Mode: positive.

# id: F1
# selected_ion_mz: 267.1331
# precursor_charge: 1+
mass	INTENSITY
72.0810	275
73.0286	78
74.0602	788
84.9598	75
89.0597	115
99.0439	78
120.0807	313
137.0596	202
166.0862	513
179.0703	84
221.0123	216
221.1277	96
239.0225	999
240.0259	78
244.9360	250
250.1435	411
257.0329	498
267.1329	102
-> The ion is C13H19N2O4+. This scan alone may not settle the call. Retention 1.1 min.

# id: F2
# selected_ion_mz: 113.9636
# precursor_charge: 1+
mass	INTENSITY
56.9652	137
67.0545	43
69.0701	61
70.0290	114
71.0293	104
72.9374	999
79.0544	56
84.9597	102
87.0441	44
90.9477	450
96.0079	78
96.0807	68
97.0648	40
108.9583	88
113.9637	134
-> Reads as iron adduct ion (FeC2H4NO+). Retention 1.1 min.

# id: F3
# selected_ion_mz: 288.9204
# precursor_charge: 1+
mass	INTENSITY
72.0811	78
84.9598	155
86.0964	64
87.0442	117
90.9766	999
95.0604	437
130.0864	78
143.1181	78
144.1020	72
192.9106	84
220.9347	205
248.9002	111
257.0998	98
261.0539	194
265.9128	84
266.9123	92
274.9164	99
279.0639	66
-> Likely inorganic or metal-containing ion. This scan alone may not settle the call. Retention 1.0 min.

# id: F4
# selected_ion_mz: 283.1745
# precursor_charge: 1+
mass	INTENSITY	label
57.0703	113	C4H9+
69.0701	90	C5H9+
71.0858	89	C5H11+
81.0700	80	C6H9+
83.0856	77	C6H11+
87.0440	81	C4H7O2+
89.0597	999	C4H9O2+
95.0854	73	C7H11+
97.1011	62	C7H13+
103.0389	157	C4H7O3+
103.0754	58	C5H11O2+
121.1009	57	C9H13+
133.0858	435
135.1167	53	C10H15+
177.1122	77	C8H17O4+
221.1015	62	C9H17O6+ (loss of C3H10O)
239.1488	118	C10H23O6+ (loss of C2H4O)
283.1736	51	C12H27O7+ (precursor)
-> Likely Hexaethylene glycol, OCCOCCOCCOCCOCCOCCO (C12H26O7, [M+H]+). Retention 1.0 min.
Ranked candidates for C12H26O7 [M+H]+: Hexaethylene glycol, OCCOCCOCCOCCOCCOCCO 77%; something else 23%

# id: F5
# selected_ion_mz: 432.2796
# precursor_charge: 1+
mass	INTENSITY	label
87.0441	45	C4H7O2+
89.0597	999	C4H9O2+
133.0859	590
177.1121	129	C8H17O4+
415.2533	73	C18H39O10+ (loss of NH3)
-> Likely Nonaethylene glycol, OCCOCCOCCOCCOCCOCCOCCOCCOCCO (C18H38O10, [M+NH4]+). Likely class: Organooxygen compounds. Retention 1.0 min.
Ranked candidates for C18H38O10 [M+NH4]+: Nonaethylene glycol, OCCOCCOCCOCCOCCOCCOCCOCCOCCO 87%; something else 13%

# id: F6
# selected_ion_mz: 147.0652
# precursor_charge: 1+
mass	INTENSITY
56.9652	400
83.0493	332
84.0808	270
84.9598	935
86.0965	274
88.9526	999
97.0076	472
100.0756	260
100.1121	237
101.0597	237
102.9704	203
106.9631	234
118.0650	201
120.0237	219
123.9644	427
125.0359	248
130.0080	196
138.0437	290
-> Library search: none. No confident formula. Neutral losses: CH2O2 to 101.0597, CH2O2 + H2O to 83.0493. Low-mass fragments fit 101.0597 C5H9O2+, 84.0808 C5H10N+, 83.0493 C5H7O+. Commonly read as 84.0808 (lysine or pipecolate immonium), though other structures fit. Retention 1.0 min.

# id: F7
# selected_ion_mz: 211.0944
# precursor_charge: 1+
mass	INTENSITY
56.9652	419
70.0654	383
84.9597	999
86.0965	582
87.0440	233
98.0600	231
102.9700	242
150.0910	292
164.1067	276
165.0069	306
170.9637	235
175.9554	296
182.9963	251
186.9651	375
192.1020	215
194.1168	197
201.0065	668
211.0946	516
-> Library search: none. No confident formula. Low-mass fragments fit 87.0440 C4H7O2+, 70.0654 C4H8N+. Commonly read as 70.0654 (proline immonium), though other structures fit. Retention 1.1 min.

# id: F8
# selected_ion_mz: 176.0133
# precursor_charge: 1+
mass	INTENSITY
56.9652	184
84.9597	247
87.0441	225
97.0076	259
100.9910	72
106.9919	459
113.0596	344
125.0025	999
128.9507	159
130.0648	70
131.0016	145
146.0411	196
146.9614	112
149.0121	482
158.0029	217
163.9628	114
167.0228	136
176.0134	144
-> Reads as calcium adduct ion (CaC6H6N3O+). Retention 1.1 min.

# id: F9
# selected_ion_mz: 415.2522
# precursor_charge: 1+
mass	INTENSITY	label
73.0287	75	C3H5O2+
87.0441	79	C4H7O2+
89.0597	999	C4H9O2+
119.0852	56	C9H11+
133.0858	535
177.1121	105	C8H17O4+
283.1740	46	C12H27O7+
368.8813	135
378.8710	179
396.8824	60
-> [M+H]+ of C18H38O10; probably Nonaethylene glycol, OCCOCCOCCOCCOCCOCCOCCOCCOCCO or a near isomer. Likely class: Organooxygen compounds. Retention 1.1 min.
Ranked candidates for C18H38O10 [M+H]+: Nonaethylene glycol, OCCOCCOCCOCCOCCOCCOCCOCCOCCO 42%; something else 58%

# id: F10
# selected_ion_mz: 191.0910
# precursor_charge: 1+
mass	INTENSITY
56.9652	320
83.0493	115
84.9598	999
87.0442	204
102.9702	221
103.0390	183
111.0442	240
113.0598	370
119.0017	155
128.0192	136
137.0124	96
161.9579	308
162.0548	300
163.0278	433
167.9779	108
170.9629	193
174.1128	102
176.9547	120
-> Best ion formula, uncertain: C8H15O5+. The call may need more than this one scan. Much of the strong signal is not assigned to this ion. Retention 0.9 min.

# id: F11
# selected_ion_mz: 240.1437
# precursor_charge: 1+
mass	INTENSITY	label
73.0286	999	C3H5O2+
84.9597	64
89.0597	981	C4H9O2+
90.0630	34
107.0702	64	C4H11O3+
133.0858	439
151.0965	61	C6H15O4+ (loss of C3H7NO2)
177.1121	69	C8H17O4+ (loss of CH5NO2)
195.1226	598	C8H19O5+ (loss of CH3NO)
205.1071	41	C9H17O5+ (loss of H2O + NH3)
223.1176	114	C9H19O6+ (loss of NH3)
234.9615	31
-> Likely 2-[2-[2-(2-hydroxyethoxy)ethoxy]ethoxy]ethyl formate, O=COCCOCCOCCOCCO (C9H18O6, [M+NH4]+). Likely class: Carboxylic acids and derivatives. Retention 1.0 min.
Ranked candidates for C9H18O6 [M+NH4]+: 2-[2-[2-(2-hydroxyethoxy)ethoxy]ethoxy]ethyl formate, O=COCCOCCOCCOCCO 74%; something else 26%

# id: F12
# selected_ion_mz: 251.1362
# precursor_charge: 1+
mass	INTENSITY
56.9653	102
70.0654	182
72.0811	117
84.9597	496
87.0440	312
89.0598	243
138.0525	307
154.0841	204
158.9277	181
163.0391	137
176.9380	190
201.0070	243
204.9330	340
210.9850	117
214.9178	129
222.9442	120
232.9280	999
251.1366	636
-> Best ion formula, uncertain: C11H20N2NaO3+. This scan alone may not settle the call. Much of the strong signal is not assigned to this ion. Retention 1.1 min.

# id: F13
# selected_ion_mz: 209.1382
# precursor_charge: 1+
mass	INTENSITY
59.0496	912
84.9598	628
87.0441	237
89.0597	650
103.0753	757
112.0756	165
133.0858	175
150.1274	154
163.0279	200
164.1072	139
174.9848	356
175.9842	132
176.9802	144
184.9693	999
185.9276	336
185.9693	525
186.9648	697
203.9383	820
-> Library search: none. No confident formula. Low-mass fragments fit 164.1072 C10H14NO+, 112.0756 C6H10NO+, 103.0753 C5H11O2+, 89.0597 C4H9O2+, 59.0496 C3H7O+. Commonly read as 89.0597 (polyethylene glycol unit), though other structures fit. Retention 1.0 min.

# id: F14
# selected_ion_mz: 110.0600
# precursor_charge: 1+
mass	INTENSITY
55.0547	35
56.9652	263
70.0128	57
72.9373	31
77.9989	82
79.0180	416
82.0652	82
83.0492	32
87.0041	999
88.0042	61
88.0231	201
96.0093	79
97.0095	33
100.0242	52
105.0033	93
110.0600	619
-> Best ion formula, uncertain: C6H8NO+. This scan alone may not settle the call. Much of the strong signal is not assigned to this ion. Retention 1.0 min.

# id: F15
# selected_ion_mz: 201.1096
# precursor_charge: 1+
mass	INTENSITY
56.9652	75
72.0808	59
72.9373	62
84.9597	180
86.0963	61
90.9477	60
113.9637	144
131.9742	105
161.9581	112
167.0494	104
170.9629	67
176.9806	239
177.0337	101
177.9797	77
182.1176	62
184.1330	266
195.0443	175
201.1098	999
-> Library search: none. No confident formula. Low-mass fragments fit 72.0808 C4H10N+. Retention 1.0 min.

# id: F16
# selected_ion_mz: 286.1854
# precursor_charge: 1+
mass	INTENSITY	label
87.0441	999	C4H7O2+
89.0598	35
131.0702	157	C6H11O3+
219.1228	170	C10H19O5+ (loss of CH9NO2)
237.1334	50	C10H21O6+ (loss of CH7NO)
244.9358	70
-> Best ion formula, uncertain: C11H28NO7+. Retention 1.0 min.
Ranked candidates for C11H24O7 [M+NH4]+: COC(O)COCCOCCOCCOCCO 47%; something else 53%

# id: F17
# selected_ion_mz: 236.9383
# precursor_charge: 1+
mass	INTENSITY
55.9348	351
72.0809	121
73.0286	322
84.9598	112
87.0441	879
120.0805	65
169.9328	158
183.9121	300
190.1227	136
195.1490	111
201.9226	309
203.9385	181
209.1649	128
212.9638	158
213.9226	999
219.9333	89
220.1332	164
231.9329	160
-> Likely inorganic or metal-containing ion. Retention 0.9 min.

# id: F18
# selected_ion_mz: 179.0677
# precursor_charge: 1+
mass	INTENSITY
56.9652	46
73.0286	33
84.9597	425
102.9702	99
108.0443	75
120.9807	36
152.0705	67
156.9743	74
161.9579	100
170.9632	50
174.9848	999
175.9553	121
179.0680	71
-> Best ion formula, uncertain: C8H12NaO3+. This ion alone may not settle the call. Much of the strong signal is not assigned to this ion. Retention 1.0 min.

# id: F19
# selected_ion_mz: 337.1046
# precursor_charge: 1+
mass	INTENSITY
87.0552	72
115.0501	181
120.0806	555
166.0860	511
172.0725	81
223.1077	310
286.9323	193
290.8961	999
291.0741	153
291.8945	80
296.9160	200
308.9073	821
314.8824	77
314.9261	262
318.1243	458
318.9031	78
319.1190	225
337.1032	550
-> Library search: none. No confident formula. Low-mass fragments fit 120.0806 C8H10N+, 115.0501 C4H7N2O2+, 87.0552 C3H7N2O+. Commonly read as 120.0806 (phenylalanine immonium), though other structures fit. Retention 1.0 min.

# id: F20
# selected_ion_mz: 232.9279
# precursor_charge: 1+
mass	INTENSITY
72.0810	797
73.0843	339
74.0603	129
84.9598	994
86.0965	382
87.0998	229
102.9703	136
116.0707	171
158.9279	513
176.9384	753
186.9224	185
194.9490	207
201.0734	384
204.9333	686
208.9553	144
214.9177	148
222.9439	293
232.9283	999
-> Likely inorganic or metal-containing ion. This scan alone may not settle the call. Retention 0.9 min.

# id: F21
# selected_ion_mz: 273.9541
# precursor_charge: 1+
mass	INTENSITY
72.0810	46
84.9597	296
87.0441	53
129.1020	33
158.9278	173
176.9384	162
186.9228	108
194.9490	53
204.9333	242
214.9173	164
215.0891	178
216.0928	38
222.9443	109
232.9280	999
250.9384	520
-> Likely inorganic or metal-containing ion. Retention 1.0 min.

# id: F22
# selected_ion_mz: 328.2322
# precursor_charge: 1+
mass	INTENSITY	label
59.0495	68	C3H7O+
87.0441	115	C4H7O2+
89.0597	561	C4H9O2+
103.0389	999	C4H7O3+
103.0753	138	C5H11O2+
119.0704	32
133.0859	345
147.0652	75	C6H11O4+
163.0964	64	C7H15O4+
177.1121	95	C8H17O4+
191.0915	64
235.1177	58
265.1278	132
283.1746	224	C12H27O7+ (loss of C2H7N)
293.1223	59
311.1338	35
-> C14H34NO7+; most likely C14H30O7 as [M+NH4]+. No structure assigned. Retention 1.0 min.

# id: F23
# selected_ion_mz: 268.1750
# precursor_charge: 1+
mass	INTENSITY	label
72.0811	359
73.0286	511	C3H5O2+
74.0603	864
84.9597	382
87.0442	397	C4H7O2+
89.0597	499	C4H9O2+
101.0596	245	C5H9O2+
103.0389	753	C4H7O3+
120.0806	281
133.0857	359
166.0859	370	C9H12NO2+
195.1224	429	C8H19O5+ (loss of C3H7NO)
223.1185	230	C9H19O6+ (loss of C2H7N)
227.0165	502
234.9521	323
244.9361	999
250.1438	236
262.9465	267
-> Best ion formula, uncertain: C11H26NO6+. The call may need more than this one scan. Retention 1.0 min.

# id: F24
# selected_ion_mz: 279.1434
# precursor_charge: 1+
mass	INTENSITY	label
59.0496	60	C3H7O+
84.9596	59
86.0601	130
87.0442	258	C4H7O2+
89.0598	206	C4H9O2+
103.0389	999	C4H7O3+
120.0808	64
124.0866	62
147.0650	89	C6H11O4+
156.0114	70
163.0275	57
186.9354	57
204.0439	108
233.0690	87
237.0108	69
239.0238	63
260.1182	455
261.1205	156
-> C12H23O7+; most likely C12H22O7 as [M+H]+. No structure assigned. This scan alone may not settle the call. Retention 1.0 min.

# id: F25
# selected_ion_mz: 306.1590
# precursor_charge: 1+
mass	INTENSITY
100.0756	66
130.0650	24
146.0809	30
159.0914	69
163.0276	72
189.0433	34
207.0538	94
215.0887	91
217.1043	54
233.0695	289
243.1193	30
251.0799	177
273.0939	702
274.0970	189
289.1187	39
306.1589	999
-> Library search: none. No confident formula. Low-mass fragments fit 159.0914 C10H11N2+, 100.0756 C5H10NO+. Retention 1.0 min.

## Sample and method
Source: Homo sapiens
MS platform: Q Exactive
Study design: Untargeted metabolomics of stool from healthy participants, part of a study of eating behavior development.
Material: stool
Extract: ethanol-water (9:1)
Clinical group: healthy
Method: C18 RP-UHPLC, Q Exactive, positive mode
Title: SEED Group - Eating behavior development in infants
Keywords: Metabolomics
Repository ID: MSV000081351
